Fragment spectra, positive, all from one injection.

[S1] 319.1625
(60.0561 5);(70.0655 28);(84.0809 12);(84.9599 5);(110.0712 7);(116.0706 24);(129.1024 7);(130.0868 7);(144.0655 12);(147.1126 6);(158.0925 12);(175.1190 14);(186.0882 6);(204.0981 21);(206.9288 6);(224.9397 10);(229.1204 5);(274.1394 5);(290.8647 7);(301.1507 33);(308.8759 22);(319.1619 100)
Ion C12H23N4O6+, likely [M+H]+ of C12H22N4O6; structure open. (p = 0.73). Observed at 0.3 min.
Annotated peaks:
70.0655 C4H8N+
84.0809 C5H10N+
110.0712 C5H8N3+
116.0706 C5H10NO2+
129.1024 C6H13N2O+ (loss of C6H10N2O5)
130.0868 C6H12NO2+ (loss of C6H11N3O4)
144.0655 C6H10NO3+ (loss of C6H13N3O3)
147.1126 C6H15N2O2+ (loss of C6H8N2O4)
158.0925 C6H12N3O2+ (loss of C6H11NO4)
175.1190 C6H15N4O2+ (loss of C6H8O4)
186.0882 C7H12N3O3+ (loss of C5H11NO3)
204.0981 C7H14N3O4+ (loss of C5H9NO2)
274.1394 C11H20N3O5+ (loss of CH3NO)
301.1507 C12H21N4O5+ (loss of H2O)
319.1619 precursor

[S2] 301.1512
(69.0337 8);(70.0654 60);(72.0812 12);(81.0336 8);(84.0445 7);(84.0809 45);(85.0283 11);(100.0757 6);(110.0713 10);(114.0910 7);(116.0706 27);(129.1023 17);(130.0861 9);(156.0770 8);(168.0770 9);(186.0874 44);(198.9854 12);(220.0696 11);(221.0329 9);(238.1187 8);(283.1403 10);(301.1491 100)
Ion formula probably C12H21N4O5+. (p = 0.61). Observed at 0.3 min.
Annotated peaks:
69.0337 C4H5O+
70.0654 C4H8N+
72.0812 C4H10N+
81.0336 C5H5O+
84.0445 C4H6NO+
84.0809 C5H10N+
85.0283 C4H5O2+
100.0757 C5H10NO+
110.0713 C5H8N3+ (loss of C7H13NO5)
114.0910 C6H12NO+ (loss of C6H9N3O4)
116.0706 C5H10NO2+ (loss of C7H11N3O3)
129.1023 C6H13N2O+ (loss of C6H8N2O4)
130.0861 C6H12NO2+ (loss of C6H9N3O3)
156.0770 C6H10N3O2+ (loss of C6H11NO3)
168.0770 C7H10N3O2+ (loss of C5H11NO3)
186.0874 C7H12N3O3+ (loss of C5H9NO2)
238.1187 C11H16N3O3+ (loss of CH5NO2)
283.1403 C12H19N4O4+ (loss of H2O)
301.1491 precursor

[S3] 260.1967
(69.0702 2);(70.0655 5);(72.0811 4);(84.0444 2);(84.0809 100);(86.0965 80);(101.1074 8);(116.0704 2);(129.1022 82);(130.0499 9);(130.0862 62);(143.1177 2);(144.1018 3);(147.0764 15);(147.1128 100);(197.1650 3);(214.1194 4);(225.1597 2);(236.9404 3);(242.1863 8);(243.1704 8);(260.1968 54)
Ion C12H26N3O3+, likely [M+H]+ of C12H25N3O3; structure open. (p = 0.99). Observed at 0.4 min.
Annotated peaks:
70.0655 C4H8N+ (loss of C8H18N2O3)
72.0811 C4H10N+ (loss of C8H16N2O3)
84.0809 C5H10N+ (loss of C7H16N2O3)
86.0965 C5H12N+ (loss of C7H14N2O3)
101.1074 C5H13N2+ (loss of C7H13NO3)
129.1022 C6H13N2O+ (loss of C6H13NO2)
130.0499 C5H8NO3+ (loss of C7H18N2)
130.0862 C6H12NO2+ (loss of C6H14N2O)
147.0764 C5H11N2O3+ (loss of C7H15N)
147.1128 C6H15N2O2+ (loss of C6H11NO)
242.1863 C12H24N3O2+ (loss of H2O)
243.1704 C12H23N2O3+ (loss of NH3)
260.1968 precursor
Candidates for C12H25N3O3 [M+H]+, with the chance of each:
isoleucyl-lysine, CCC(C)C(N)C(=O)NC(CCCCN)C(=O)O: 0.20
leucyllysine, CC(C)CC(N)C(=O)NC(CCCCN)C(=O)O: 0.12
something else: 0.68

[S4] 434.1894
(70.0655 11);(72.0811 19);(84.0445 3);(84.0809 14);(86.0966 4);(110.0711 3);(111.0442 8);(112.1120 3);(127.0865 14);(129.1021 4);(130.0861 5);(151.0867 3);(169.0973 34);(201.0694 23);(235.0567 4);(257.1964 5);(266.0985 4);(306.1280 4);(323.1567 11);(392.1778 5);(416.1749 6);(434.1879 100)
Ion C17H32N5O4S2+, likely [M+H]+ of C17H31N5O4S2; structure open. (p = 0.84). Observed at 0.4 min.
Annotated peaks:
70.0655 C4H8N+
72.0811 C4H10N+
84.0445 C4H6NO+
84.0809 C5H10N+
86.0966 C5H12N+
110.0711 C5H8N3+
111.0442 C6H7O2+
112.1120 C7H14N+
127.0865 C6H11N2O+
129.1021 C6H13N2O+
130.0861 C6H12NO2+
151.0867 C8H11N2O+
169.0973 C8H13N2O2+
257.1964 C12H25N4O2+ (loss of C5H7NO2S2)
266.0985 C9H20N3O2S2+ (loss of C8H12N2O2)
306.1280 C15H20N3O2S+ (loss of C2H12N2O2S)
323.1567 C12H27N4O2S2+ (loss of C5H5NO2)
392.1778 C15H30N5O3S2+ (loss of C2H2O)
434.1879 precursor

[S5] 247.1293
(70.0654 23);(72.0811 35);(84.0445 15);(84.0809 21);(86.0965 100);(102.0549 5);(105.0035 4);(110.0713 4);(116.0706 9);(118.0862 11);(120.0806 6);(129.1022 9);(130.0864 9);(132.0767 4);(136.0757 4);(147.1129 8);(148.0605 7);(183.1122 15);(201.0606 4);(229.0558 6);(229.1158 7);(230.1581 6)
Ion C10H19N2O5+, likely [M+H]+ of C10H18N2O5; structure open. (p = 0.94). Observed at 0.4 min.
Annotated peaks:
70.0654 C4H8N+ (loss of C6H11NO5)
72.0811 C4H10N+ (loss of C6H9NO5)
84.0445 C4H6NO+ (loss of C6H13NO4)
84.0809 C5H10N+ (loss of C5H9NO5)
86.0965 C5H12N+ (loss of C5H7NO5)
102.0549 C4H8NO2+ (loss of C6H11NO3)
116.0706 C5H10NO2+ (loss of C5H9NO3)
118.0862 C5H12NO2+ (loss of C5H7NO3)
120.0806 C8H10N+ (loss of C2H9NO5)
129.1022 C6H13N2O+ (loss of C4H6O4)
130.0864 C6H12NO2+ (loss of C4H7NO3)
136.0757 C8H10NO+ (loss of C2H9NO4)
147.1129 C6H15N2O2+ (loss of C4H4O3)
148.0605 C5H10NO4+ (loss of C5H9NO)
183.1122 C9H15N2O2+ (loss of CH2O2 + H2O)
Candidates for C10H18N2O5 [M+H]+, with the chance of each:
Ile-Asp, CCC(C)C(N)C(=O)NC(CC(=O)O)C(=O)O: 0.13
Leu-Asp, CC(C)CC(N)C(=O)NC(CC(=O)O)C(=O)O: 0.11
Asp-Ile, CCC(C)C(NC(=O)C(N)CC(=O)O)C(=O)O: 0.07
something else: 0.69

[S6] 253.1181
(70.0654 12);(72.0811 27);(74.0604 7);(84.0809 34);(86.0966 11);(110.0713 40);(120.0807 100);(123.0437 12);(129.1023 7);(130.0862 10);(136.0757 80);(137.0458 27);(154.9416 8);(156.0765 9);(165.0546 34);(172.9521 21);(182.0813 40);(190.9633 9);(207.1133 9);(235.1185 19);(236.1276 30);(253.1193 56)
[M+H]+ of C12H16N2O4; a weak lead is H-Phe-Ser-OH, NC(Cc1ccccc1)C(=O)NC(CO)C(=O)O or something close to it. (p = 0.52). Observed at 0.4 min.
Annotated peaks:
70.0654 C4H8N+ (loss of C8H9NO4)
72.0811 C4H10N+ (loss of C8H7NO4)
74.0604 C3H8NO+ (loss of C9H9NO3)
84.0809 C5H10N+ (loss of C7H7NO4)
86.0966 C5H12N+ (loss of C7H5NO4)
120.0807 C8H10N+ (loss of C4H7NO4)
123.0437 C7H7O2+ (loss of C5H10N2O2)
129.1023 C6H13N2O+ (loss of C6H4O3)
130.0862 C6H12NO2+ (loss of C6H5NO2)
136.0757 C8H10NO+ (loss of C4H7NO3)
165.0546 C9H9O3+ (loss of C3H8N2O)
182.0813 C9H12NO3+ (loss of C3H5NO)
207.1133 C11H15N2O2+ (loss of CH2O2)
253.1193 precursor
Candidates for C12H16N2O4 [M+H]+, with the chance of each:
H-Phe-Ser-OH, NC(Cc1ccccc1)C(=O)NC(CO)C(=O)O: 0.40
CC(N)C(=O)NC(Cc1ccc(O)cc1)C(=O)O: 0.07
something else: 0.53

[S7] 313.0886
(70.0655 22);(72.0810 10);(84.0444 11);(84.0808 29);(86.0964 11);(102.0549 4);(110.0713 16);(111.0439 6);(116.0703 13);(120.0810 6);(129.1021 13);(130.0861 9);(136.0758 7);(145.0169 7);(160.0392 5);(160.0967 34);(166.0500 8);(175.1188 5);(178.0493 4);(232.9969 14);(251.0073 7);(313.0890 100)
Low-mass fragments fit 116.0703 C5H10NO2+, 111.0439 C6H7O2+, 110.0713 C5H8N3+, 102.0549 C4H8NO2+, 86.0964 C5H12N+, 84.0808 C5H10N+, 84.0444 C4H6NO+, 72.0810 C4H10N+, 70.0655 C4H8N+. Formula: undetermined. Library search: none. Observed at 0.4 min.

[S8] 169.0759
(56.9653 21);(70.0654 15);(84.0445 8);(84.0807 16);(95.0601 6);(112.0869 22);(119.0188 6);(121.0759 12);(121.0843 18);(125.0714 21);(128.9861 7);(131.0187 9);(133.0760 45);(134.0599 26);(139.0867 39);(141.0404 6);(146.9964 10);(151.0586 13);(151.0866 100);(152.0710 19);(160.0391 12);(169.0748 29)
Ion formula probably C11H9N2+. This spectrum alone may not be enough to confirm it. Observed at 0.5 min.

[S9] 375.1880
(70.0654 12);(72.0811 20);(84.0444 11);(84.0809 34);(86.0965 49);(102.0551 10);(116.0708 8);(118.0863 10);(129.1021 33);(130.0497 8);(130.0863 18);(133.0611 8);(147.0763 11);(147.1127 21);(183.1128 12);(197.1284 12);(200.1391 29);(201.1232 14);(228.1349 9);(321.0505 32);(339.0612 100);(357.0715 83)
Ion C15H27N4O7+, likely [M+H]+ of C15H26N4O7; structure open. A better scan would help confirm this. (p = 0.81). Observed at 0.5 min.
Annotated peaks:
70.0654 C4H8N+
72.0811 C4H10N+
84.0444 C4H6NO+
84.0809 C5H10N+
86.0965 C5H12N+
102.0551 C4H8NO2+
116.0708 C5H10NO2+
118.0863 C5H12NO2+
129.1021 C6H13N2O+
130.0497 C5H8NO3+
130.0863 C6H12NO2+
133.0611 C4H9N2O3+
147.0763 C5H11N2O3+
147.1127 C6H15N2O2+
183.1128 C9H15N2O2+ (loss of C6H12N2O5)
197.1284 C10H17N2O2+ (loss of C5H10N2O5)
200.1391 C9H18N3O2+ (loss of C6H9NO5)
201.1232 C9H17N2O3+ (loss of C6H10N2O4)
228.1349 C10H18N3O3+ (loss of C5H9NO4)

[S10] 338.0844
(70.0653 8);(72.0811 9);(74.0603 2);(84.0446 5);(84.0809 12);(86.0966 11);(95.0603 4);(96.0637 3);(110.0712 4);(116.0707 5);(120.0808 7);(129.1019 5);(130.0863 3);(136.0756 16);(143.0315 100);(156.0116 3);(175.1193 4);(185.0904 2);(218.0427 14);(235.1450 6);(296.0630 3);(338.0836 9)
Low-mass fragments fit 136.0756 C8H10NO+, 129.1019 C6H13N2O+, 120.0808 C8H10N+, 86.0966 C5H12N+, 84.0809 C5H10N+, 72.0811 C4H10N+, 70.0653 C4H8N+. Formula: undetermined. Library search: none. Observed at 0.5 min.

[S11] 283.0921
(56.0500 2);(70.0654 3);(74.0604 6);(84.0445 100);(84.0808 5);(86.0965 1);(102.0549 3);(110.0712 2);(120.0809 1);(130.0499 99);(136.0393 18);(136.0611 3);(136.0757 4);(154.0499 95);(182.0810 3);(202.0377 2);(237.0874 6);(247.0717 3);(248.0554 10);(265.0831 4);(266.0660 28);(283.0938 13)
Ion C12H15N2O6+, likely [M+H]+ of C12H14N2O6; structure open. (p = 1.00). Observed at 0.5 min.
Annotated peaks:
74.0604 C3H8NO+
84.0445 C4H6NO+ (loss of C8H9NO5)
84.0808 C5H10N+ (loss of C7H5NO6)
130.0499 C5H8NO3+ (loss of C7H7NO3)
136.0393 C7H6NO2+ (loss of C5H9NO4)
154.0499 C7H8NO3+ (loss of C5H7NO3)
237.0874 C11H13N2O4+ (loss of CH2O2)
248.0554 C12H10NO5+ (loss of H2O + NH3)
266.0660 C12H12NO6+ (loss of NH3)
283.0938 precursor
Candidates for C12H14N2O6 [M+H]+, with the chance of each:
NC(CCC(=O)Nc1ccc(O)c(C(=O)O)c1)C(=O)O: 0.06
NC(CCC(=O)Nc1cc(C(=O)O)ccc1O)C(=O)O (in silico): 0.04
something else: 0.90

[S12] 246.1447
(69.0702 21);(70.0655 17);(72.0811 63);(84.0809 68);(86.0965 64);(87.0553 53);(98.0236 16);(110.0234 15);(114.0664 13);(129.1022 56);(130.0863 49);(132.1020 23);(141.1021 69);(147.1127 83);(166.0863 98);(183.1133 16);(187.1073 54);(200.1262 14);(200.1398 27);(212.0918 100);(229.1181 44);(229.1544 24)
Ion C10H20N3O4+, likely [M+H]+ of C10H19N3O4; structure open. Likely class: Carboxylic acids and derivatives. (p = 0.99). Observed at 0.5 min.
Annotated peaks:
69.0702 C5H9+ (loss of C5H11N3O4)
70.0655 C4H8N+ (loss of C6H12N2O4)
72.0811 C4H10N+ (loss of C6H10N2O4)
84.0809 C5H10N+ (loss of C5H10N2O4)
86.0965 C5H12N+ (loss of C5H8N2O4)
87.0553 C3H7N2O+ (loss of C7H13NO3)
98.0236 C4H4NO2+ (loss of C6H16N2O2)
110.0234 C5H4NO2+ (loss of C5H16N2O2)
114.0664 C4H8N3O+ (loss of C6H12O3)
129.1022 C6H13N2O+ (loss of C4H7NO3)
130.0863 C6H12NO2+ (loss of C4H8N2O2)
132.1020 C6H14NO2+ (loss of C4H6N2O2)
141.1021 C7H13N2O+ (loss of C3H7NO3)
147.1127 C6H15N2O2+ (loss of C4H5NO2)
166.0863 C9H12NO2+ (loss of CH8N2O2)
183.1133 C9H15N2O2+ (loss of CH5NO2)
187.1073 C8H15N2O3+ (loss of C2H5NO)
200.1398 C9H18N3O2+ (loss of CH2O2)
229.1181 C10H17N2O4+ (loss of NH3)

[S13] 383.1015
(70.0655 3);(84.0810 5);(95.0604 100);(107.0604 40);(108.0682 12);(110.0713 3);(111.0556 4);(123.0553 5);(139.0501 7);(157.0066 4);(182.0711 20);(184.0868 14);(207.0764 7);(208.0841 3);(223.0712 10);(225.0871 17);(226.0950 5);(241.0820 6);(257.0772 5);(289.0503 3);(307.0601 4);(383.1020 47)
Ion formula probably C15H19N4O6S+. (p = 0.52). Observed at 0.5 min.
Annotated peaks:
84.0810 C5H10N+
95.0604 C5H7N2+
107.0604 C6H7N2+
108.0682 C6H8N2+•
123.0553 C6H7N2O+
139.0501 C6H7N2O2+
182.0711 C11H8N3+
184.0868 C11H10N3+ (loss of C4H9NO6S)
207.0764 C10H11N2O3+ (loss of C5H8N2O3S)
223.0712 C10H11N2O4+ (loss of C5H8N2O2S)
225.0871 C10H13N2O4+ (loss of C5H6N2O2S)
241.0820 C10H13N2O5+ (loss of C5H6N2OS)
257.0772 C10H13N2O6+ (loss of C5H6N2S)
383.1020 precursor

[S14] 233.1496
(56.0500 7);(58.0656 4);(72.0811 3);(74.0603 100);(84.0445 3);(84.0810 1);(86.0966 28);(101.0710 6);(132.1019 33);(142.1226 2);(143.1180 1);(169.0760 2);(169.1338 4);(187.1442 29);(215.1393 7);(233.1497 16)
Ion C10H21N2O4+, likely [M+H]+ of C10H20N2O4; structure open. (p = 0.99). Observed at 0.5 min.
Annotated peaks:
56.0500 C3H6N+ (loss of C7H15NO4)
74.0603 C3H8NO+ (loss of C7H13NO3)
86.0966 C5H12N+ (loss of C5H9NO4)
101.0710 C4H9N2O+ (loss of C6H12O3)
132.1019 C6H14NO2+ (loss of C4H7NO2)
187.1442 C9H19N2O2+ (loss of CH2O2)
215.1393 C10H19N2O3+ (loss of H2O)
233.1497 precursor
Candidates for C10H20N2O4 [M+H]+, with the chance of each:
Threonylleucine, CC(C)CC(NC(=O)C(N)C(C)O)C(=O)O: 0.30
Thr-Ile, CCC(C)C(NC(=O)C(N)C(C)O)C(=O)O: 0.10
something else: 0.60

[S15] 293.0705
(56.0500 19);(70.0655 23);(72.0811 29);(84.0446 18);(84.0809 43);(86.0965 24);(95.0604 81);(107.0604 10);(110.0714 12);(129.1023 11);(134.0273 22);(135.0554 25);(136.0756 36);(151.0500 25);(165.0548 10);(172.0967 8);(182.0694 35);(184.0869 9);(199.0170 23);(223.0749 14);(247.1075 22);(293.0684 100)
Low-mass fragments fit 136.0756 C8H10NO+, 110.0714 C5H8N3+, 107.0604 C6H7N2+, 95.0604 C5H7N2+, 86.0965 C5H12N+, 84.0809 C5H10N+, 84.0446 C4H6NO+, 72.0811 C4H10N+, 70.0655 C4H8N+, 56.0500 C3H6N+. Formula candidates: C12H13N4O3S+, score 0.39. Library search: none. Observed at 0.5 min.

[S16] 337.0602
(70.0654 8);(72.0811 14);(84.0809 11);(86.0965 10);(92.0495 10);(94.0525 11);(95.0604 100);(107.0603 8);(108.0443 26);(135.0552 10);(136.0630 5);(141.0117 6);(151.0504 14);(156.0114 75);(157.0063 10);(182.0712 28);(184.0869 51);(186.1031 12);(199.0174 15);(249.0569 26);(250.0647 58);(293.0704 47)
Ion C13H13N4O5S+, likely [M+H]+ of C13H12N4O5S; structure open. (p = 0.89). Observed at 0.6 min.
Annotated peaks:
70.0654 C4H8N+
92.0495 C6H6N+
94.0525 C5H6N2+•
95.0604 C5H7N2+
107.0603 C6H7N2+
108.0443 C6H6NO+
135.0552 C7H7N2O+
141.0117 C5H5N2OS+ (loss of C8H8N2O4)
151.0504 C7H7N2O2+ (loss of C6H6N2O3S)
156.0114 C6H6NO2S+ (loss of C7H7N3O3)
157.0063 C5H5N2O2S+ (loss of C8H8N2O3)
182.0712 C11H8N3+ (loss of C2H5NO5S)
184.0869 C11H10N3+ (loss of C2H3NO5S)
186.1031 C11H12N3+ (loss of C2HNO5S)
199.0174 C7H7N2O3S+ (loss of C6H6N2O2)
249.0569 C11H11N3O2S+•
250.0647 C11H12N3O2S+ (loss of C2HNO3)
293.0704 C12H13N4O3S+ (loss of CO2)

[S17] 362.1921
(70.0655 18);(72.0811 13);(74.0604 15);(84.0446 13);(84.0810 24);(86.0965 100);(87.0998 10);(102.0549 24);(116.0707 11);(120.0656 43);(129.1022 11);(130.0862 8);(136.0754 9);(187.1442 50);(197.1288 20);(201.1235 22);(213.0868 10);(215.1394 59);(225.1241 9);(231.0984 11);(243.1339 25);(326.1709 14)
[M+H]+ of C15H27N3O7; a weak lead is Leu-Thr-Glu, CC(C)CC(N)C(=O)NC(C(=O)NC(CCC(=O)O)C(=O)O)C(C)O or something close to it. (p = 0.51). Observed at 0.6 min.
Annotated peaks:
70.0655 C4H8N+
72.0811 C4H10N+
74.0604 C3H8NO+
84.0446 C4H6NO+
84.0810 C5H10N+
86.0965 C5H12N+
102.0549 C4H8NO2+
116.0707 C5H10NO2+
120.0656 C4H10NO3+
129.1022 C6H13N2O+
130.0862 C6H12NO2+
136.0754 C8H10NO+
187.1442 C9H19N2O2+ (loss of C6H9NO5)
197.1288 C10H17N2O2+ (loss of C5H11NO5)
201.1235 C9H17N2O3+ (loss of C6H11NO4)
213.0868 C9H13N2O4+ (loss of C6H15NO3)
215.1394 C10H19N2O3+ (loss of C5H9NO4)
225.1241 C11H17N2O3+ (loss of C4H11NO4)
231.0984 C9H15N2O5+ (loss of C6H13NO2)
243.1339 C11H19N2O4+ (loss of C4H9NO3)
326.1709 C15H24N3O5+ (loss of 2 H2O)
Candidates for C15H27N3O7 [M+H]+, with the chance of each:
Leu-Glu-Thr, CC(C)CC(N)C(=O)NC(CCC(=O)O)C(=O)NC(C(=O)O)C(C)O: 0.09
Ile-Glu-Thr, CCC(C)C(N)C(=O)NC(CCC(=O)O)C(=O)NC(C(=O)O)C(C)O: 0.05
Leu-Thr-Glu, CC(C)CC(N)C(=O)NC(C(=O)NC(CCC(=O)O)C(=O)O)C(C)O: 0.04
something else: 0.82

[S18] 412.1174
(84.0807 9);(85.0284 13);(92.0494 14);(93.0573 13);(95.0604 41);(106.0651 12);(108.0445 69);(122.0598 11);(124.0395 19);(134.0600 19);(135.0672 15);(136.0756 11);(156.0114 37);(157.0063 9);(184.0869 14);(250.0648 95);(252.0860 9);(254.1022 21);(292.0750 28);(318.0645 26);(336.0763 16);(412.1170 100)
Likely O=S(=O)(Nc1ccccn1)c1ccc(NC2OC(CO)C(O)C(O)C2O)cc1 (C17H21N3O7S, [M+H]+). (p = 0.73). Observed at 0.6 min.
Annotated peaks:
84.0807 C5H10N+
85.0284 C4H5O2+
92.0494 C6H6N+
93.0573 C6H7N+•
95.0604 C5H7N2+ from *Nc1ccccn1
106.0651 C7H8N+
108.0445 C6H6NO+
122.0598 C7H8NO+
124.0395 C6H6NO2+
134.0600 C8H8NO+
135.0672 C8H9NO+•
136.0756 C8H10NO+
156.0114 C6H6NO2S+
157.0063 C5H5N2O2S+ from *S(=O)(=O)Nc1ccccn1
184.0869 C11H10N3+
250.0648 C11H12N3O2S+ from *Nc1ccc(S(=O)(=O)Nc2ccccn2)cc1
252.0860 C12H14NO5+ (loss of C5H8N2O2S)
254.1022 C12H16NO5+ from *c1ccc(NC2OC(CO)C(O)C(O)C2O)cc1
292.0750 C13H14N3O3S+ (loss of C4H8O4)
318.0645 C12H16NO7S+ from *S(=O)(=O)c1ccc(NC2OC(CO)C(O)C(O)C2O)cc1
336.0763 C15H16N2O5S+•
412.1170 precursor
Candidates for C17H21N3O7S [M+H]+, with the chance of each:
O=S(=O)(Nc1ccccn1)c1ccc(NC2OC(CO)C(O)C(O)C2O)cc1: 0.73
something else: 0.27

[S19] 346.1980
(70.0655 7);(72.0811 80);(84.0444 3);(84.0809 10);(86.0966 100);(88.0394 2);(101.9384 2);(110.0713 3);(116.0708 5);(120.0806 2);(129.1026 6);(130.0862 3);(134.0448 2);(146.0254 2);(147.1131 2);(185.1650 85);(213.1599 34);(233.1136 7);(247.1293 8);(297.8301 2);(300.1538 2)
[M+H]+ of C15H27N3O6; a weak lead is Leu-Asp-Val, CC(C)CC(N)C(=O)NC(CC(=O)O)C(=O)NC(C(=O)O)C(C)C or something close to it. (p = 0.51). Observed at 0.6 min.
Annotated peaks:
70.0655 C4H8N+
72.0811 C4H10N+
84.0809 C5H10N+
86.0966 C5H12N+
116.0708 C5H10NO2+
129.1026 C6H13N2O+
185.1650 C10H21N2O+ (loss of C5H7NO5)
213.1599 C11H21N2O2+ (loss of C4H7NO4)
233.1136 C9H17N2O5+ (loss of C6H11NO)
247.1293 C10H19N2O5+ (loss of C5H9NO)

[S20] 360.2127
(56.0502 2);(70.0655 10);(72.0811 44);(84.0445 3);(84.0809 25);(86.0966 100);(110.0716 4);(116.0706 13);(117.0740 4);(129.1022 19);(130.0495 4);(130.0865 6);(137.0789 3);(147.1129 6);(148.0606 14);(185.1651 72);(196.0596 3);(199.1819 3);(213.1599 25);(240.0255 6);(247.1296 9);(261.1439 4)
[M+H]+ of C16H29N3O6; a weak lead is Leu-Val-Glu, CC(C)CC(N)C(=O)NC(C(=O)NC(CCC(=O)O)C(=O)O)C(C)C or something close to it. Likely class: Polypeptides. (p = 0.51). Observed at 0.6 min.
Annotated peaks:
70.0655 C4H8N+
72.0811 C4H10N+
84.0809 C5H10N+
86.0966 C5H12N+
110.0716 C5H8N3+
116.0706 C5H10NO2+
129.1022 C6H13N2O+
130.0495 C5H8NO3+
130.0865 C6H12NO2+
147.1129 C6H15N2O2+
148.0606 C5H10NO4+
185.1651 C10H21N2O+ (loss of C6H9NO5)
213.1599 C11H21N2O2+ (loss of C5H9NO4)
247.1296 C10H19N2O5+ (loss of C6H11NO)
Candidates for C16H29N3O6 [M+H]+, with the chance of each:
Val-Ile-Glu, CCC(C)C(NC(=O)C(N)C(C)C)C(=O)NC(CCC(=O)O)C(=O)O: 0.06
Leu-Val-Glu, CC(C)CC(N)C(=O)NC(C(=O)NC(CCC(=O)O)C(=O)O)C(C)C: 0.04
Ile-Val-Glu, CCC(C)C(N)C(=O)NC(C(=O)NC(CCC(=O)O)C(=O)O)C(C)C: 0.04
something else: 0.86

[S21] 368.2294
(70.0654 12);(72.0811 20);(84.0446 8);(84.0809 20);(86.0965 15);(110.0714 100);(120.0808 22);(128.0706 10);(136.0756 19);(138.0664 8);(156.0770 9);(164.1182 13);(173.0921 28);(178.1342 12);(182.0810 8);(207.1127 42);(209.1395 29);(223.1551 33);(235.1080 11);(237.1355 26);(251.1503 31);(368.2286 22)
[M+H]+ of C17H29N5O4; a weak lead is CC(C)CC(N)C(=O)NC(Cc1cnc[nH]1)C(=O)NC(C(=O)O)C(C)C or something close to it. (p = 0.51). Observed at 0.6 min.
Annotated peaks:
70.0654 C4H8N+
72.0811 C4H10N+
84.0446 C4H6NO+
84.0809 C5H10N+
86.0965 C5H12N+
110.0714 C5H8N3+
120.0808 C8H10N+
128.0706 C6H10NO2+
136.0756 C8H10NO+
138.0664 C6H8N3O+
156.0770 C6H10N3O2+
164.1182 C9H14N3+
173.0921 C7H13N2O3+ (loss of C10H17N3O)
178.1342 C10H16N3+ (loss of C7H14N2O4)
182.0810 C9H12NO3+ (loss of C8H18N4O)
207.1127 C11H15N2O2+ (loss of C6H15N3O2)
209.1395 C10H17N4O+ (loss of C7H13NO3)
223.1551 C11H19N4O+ (loss of C6H11NO3)
235.1080 C12H15N2O3+ (loss of C5H15N3O)
237.1355 C11H17N4O2+ (loss of C6H13NO2)
251.1503 C12H19N4O2+ (loss of C5H11NO2)
368.2286 precursor

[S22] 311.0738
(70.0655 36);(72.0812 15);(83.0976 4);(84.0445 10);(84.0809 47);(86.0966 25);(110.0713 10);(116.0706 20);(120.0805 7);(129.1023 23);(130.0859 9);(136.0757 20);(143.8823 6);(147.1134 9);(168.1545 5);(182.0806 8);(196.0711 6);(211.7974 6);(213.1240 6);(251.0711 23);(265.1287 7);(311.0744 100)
Low-mass fragments fit 147.1134 C6H15N2O2+, 136.0757 C8H10NO+, 130.0859 C6H12NO2+, 129.1023 C6H13N2O+, 120.0805 C8H10N+, 116.0706 C5H10NO2+, 110.0713 C5H8N3+, 86.0966 C5H12N+, 84.0809 C5H10N+, 84.0445 C4H6NO+, 72.0812 C4H10N+, 70.0655 C4H8N+. Formula: undetermined. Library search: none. Observed at 0.6 min.

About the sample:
Organism or sample type: Homo sapiens
Instrument: Q Exactive
Study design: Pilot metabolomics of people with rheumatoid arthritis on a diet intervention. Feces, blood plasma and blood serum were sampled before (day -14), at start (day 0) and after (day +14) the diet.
Sample: time: day 0 of diet; treatment: Rox diet; clinical group: rheumatoid arthritis; material: feces
Project: Pilot Data - Human Rheumatoid arthritis
